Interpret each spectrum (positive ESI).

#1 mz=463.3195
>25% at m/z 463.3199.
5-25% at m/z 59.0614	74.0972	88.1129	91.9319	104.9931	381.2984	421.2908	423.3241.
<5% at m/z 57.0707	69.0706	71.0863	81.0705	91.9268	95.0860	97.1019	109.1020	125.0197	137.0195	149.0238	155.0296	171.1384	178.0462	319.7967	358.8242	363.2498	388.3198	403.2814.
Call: Low-mass fragments fit 109.1020 C8H13+, 97.1019 C7H13+, 95.0860 C7H11+, 88.1129 C5H14N+, 81.0705 C6H9+, 74.0972 C4H12N+, 71.0863 C5H11+, 69.0706 C5H9+, 59.0614 C2H7N2+, 57.0707 C4H9+. Retention 6.6 min.

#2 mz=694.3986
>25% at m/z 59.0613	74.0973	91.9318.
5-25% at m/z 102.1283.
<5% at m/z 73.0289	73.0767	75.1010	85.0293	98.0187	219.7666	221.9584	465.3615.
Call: Low-mass fragments fit 102.1283 C6H16N+, 74.0973 C4H12N+, 59.0613 C2H7N2+. Retention 6.9 min.

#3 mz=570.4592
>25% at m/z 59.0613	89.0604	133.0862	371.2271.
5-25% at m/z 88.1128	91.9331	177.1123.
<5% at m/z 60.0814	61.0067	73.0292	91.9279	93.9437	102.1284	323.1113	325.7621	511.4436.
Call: Ion formula probably C29H64NO9+. This spectrum alone may not be enough to confirm it. (p = 0.59). Retention 7.0 min.
Peaks: 371.2271: C16H35O9+ | 177.1123: C8H17O4+ | 133.0862: C6H13O3+ | 89.0604: C4H9O2+ | 73.0292: C3H5O2+

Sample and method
Organism: Homo sapiens
Instrument: Q-Exactive
Preparation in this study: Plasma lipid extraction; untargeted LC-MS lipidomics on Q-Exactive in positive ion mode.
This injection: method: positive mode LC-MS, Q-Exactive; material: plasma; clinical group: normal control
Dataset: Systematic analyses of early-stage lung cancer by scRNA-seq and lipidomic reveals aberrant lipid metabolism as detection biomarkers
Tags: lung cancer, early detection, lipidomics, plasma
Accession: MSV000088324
